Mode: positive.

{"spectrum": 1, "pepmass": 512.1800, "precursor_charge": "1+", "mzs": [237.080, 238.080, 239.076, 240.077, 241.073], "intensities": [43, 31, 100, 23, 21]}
Formula: undetermined. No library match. RT = 726 s

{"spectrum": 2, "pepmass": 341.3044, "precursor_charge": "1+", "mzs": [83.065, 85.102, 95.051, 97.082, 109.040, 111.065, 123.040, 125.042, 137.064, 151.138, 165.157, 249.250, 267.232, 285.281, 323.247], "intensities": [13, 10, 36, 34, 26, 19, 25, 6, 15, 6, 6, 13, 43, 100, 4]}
Ion formula probably C21H41O3+. A better scan would help confirm this. RT = 704 s

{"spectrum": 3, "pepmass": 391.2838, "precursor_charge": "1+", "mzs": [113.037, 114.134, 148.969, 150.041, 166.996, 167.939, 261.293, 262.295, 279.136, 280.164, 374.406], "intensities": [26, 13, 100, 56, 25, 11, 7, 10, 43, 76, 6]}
Ion formula probably C24H39O4+. A better scan would help confirm this. Much of the strong signal is not assigned to this ion. RT = 711 s

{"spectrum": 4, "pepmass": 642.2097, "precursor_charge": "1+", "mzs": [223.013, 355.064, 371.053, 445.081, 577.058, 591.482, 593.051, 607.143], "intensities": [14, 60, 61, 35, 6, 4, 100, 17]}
Reads as siloxane background ion. A better scan would help confirm this. RT = 777 s

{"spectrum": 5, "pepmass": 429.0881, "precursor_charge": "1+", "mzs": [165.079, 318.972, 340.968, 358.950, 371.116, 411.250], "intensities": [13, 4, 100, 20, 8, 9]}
Reads as siloxane background ion. A better scan would help confirm this. RT = 774 s

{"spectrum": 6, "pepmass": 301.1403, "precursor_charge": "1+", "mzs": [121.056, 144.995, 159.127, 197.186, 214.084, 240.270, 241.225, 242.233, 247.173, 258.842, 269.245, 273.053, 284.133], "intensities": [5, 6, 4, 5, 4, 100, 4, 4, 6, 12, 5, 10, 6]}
The ion is C16H22NaO4+. This ion alone may not settle the call. Much of the strong signal is not assigned to this ion. RT = 784 s

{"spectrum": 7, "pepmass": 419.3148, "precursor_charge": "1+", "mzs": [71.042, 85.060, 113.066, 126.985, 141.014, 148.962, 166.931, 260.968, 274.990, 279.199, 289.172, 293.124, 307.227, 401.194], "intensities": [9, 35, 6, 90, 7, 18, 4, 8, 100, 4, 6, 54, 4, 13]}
The ion is C26H43O4+. A better scan would help confirm this. Much of the strong signal is not assigned to this ion. RT = 792 s

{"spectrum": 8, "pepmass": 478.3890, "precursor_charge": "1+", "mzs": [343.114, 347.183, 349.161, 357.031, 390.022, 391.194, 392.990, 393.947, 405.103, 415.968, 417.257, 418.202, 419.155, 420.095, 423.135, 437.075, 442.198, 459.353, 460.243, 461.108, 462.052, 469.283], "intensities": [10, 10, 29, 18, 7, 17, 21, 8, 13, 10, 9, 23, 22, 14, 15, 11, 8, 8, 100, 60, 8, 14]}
Ion formula probably C29H52NO4+. A better scan would help confirm this. Much of the strong signal is not assigned to this ion. RT = 751 s

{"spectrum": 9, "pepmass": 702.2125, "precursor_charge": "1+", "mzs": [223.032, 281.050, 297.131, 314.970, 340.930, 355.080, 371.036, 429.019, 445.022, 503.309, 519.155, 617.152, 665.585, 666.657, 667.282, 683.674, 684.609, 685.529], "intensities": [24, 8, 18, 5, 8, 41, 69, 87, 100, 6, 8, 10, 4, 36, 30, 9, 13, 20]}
Reads as siloxane background ion. A better scan would help confirm this. RT = 711 s

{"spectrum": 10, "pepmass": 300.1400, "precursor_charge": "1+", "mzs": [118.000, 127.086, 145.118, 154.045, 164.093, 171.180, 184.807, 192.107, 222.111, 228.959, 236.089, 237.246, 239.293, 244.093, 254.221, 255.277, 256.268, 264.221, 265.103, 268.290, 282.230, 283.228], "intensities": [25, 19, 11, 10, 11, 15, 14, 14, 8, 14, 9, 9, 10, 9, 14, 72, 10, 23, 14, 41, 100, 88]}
Mass differences fit H2O + NH3 to 265.103. By mass alone: 164.093 C7H10N5+. Formula: undetermined. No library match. RT = 730 s

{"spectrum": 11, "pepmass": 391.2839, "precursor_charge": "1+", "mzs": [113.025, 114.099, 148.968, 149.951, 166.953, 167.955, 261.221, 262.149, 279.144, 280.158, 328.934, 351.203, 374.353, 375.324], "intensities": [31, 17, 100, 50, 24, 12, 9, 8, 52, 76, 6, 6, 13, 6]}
Ion formula probably C24H39O4+. A better scan would help confirm this. Much of the strong signal is not assigned to this ion. RT = 758 s

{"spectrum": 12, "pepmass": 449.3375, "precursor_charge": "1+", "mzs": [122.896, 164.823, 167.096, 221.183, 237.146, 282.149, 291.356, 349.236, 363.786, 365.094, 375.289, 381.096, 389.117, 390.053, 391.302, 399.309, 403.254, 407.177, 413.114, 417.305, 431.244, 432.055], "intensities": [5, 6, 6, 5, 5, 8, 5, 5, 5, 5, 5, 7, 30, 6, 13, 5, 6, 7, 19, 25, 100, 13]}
Ion formula probably C26H45N2O4+. A better scan would help confirm this. Much of the strong signal is not assigned to this ion. RT = 748 s

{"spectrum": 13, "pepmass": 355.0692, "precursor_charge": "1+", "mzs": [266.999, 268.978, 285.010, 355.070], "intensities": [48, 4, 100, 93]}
Reads as siloxane background ion. RT = 782 s

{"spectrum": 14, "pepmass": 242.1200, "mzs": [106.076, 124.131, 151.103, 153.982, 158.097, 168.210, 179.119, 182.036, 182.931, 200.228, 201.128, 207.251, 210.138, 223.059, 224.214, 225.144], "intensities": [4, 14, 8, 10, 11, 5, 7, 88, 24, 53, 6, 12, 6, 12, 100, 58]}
Ion formula probably C12H20NO2S+. A better scan would help confirm this. Much of the strong signal is not assigned to this ion. RT = 789 s

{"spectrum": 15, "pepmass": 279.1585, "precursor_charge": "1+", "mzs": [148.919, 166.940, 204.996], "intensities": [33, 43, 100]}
Ion formula probably C16H23O4+. Much of the strong signal is not assigned to this ion. RT = 701 s

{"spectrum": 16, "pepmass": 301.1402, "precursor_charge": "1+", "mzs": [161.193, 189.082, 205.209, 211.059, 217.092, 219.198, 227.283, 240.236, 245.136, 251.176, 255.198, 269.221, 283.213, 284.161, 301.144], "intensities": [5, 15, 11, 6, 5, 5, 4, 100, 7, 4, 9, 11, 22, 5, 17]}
Ion formula probably C16H22NaO4+. A better scan would help confirm this. Much of the strong signal is not assigned to this ion. RT = 717 s

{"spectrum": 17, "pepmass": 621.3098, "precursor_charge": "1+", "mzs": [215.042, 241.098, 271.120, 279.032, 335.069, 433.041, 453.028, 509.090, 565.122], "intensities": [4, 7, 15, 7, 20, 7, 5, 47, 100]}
The ion is C33H51O7P2+. A better scan would help confirm this. Much of the strong signal is not assigned to this ion. RT = 723 s

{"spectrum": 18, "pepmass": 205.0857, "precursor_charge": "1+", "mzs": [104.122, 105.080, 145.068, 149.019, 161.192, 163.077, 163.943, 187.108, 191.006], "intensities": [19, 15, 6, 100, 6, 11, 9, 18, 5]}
Ion formula probably C12H13O3+. A better scan would help confirm this. Much of the strong signal is not assigned to this ion. RT = 718 s

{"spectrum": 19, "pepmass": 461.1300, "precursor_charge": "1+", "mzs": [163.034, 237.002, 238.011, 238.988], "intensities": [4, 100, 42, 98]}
Tentative formulas, best first: C18H26N2O10P+, score 0.16. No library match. RT = 727 s

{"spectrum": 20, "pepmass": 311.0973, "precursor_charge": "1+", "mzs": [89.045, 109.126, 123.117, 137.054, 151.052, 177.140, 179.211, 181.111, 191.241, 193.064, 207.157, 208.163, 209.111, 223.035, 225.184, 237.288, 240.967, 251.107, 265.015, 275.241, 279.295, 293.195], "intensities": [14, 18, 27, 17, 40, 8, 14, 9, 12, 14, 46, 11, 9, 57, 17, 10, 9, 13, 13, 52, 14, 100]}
Reads as siloxane background ion. A better scan would help confirm this. RT = 730 s

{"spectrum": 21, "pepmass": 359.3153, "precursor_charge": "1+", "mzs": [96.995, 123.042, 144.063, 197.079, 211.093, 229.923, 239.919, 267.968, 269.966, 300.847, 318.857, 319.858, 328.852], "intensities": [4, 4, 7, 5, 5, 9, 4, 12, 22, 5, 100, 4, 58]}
The ion is C21H43O4+. A better scan would help confirm this. Much of the strong signal is not assigned to this ion. RT = 708 s

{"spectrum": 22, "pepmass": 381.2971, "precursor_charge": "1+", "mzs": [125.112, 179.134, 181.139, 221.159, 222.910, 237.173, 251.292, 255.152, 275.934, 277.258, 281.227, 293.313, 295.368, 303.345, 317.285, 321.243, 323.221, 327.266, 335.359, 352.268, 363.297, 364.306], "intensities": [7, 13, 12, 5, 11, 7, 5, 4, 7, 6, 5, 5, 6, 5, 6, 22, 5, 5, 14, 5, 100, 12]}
Ion formula probably C21H42NaO4+. This ion alone may not settle the call. Much of the strong signal is not assigned to this ion. RT = 703 s

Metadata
MS platform: LTQ Velos ETD
Sample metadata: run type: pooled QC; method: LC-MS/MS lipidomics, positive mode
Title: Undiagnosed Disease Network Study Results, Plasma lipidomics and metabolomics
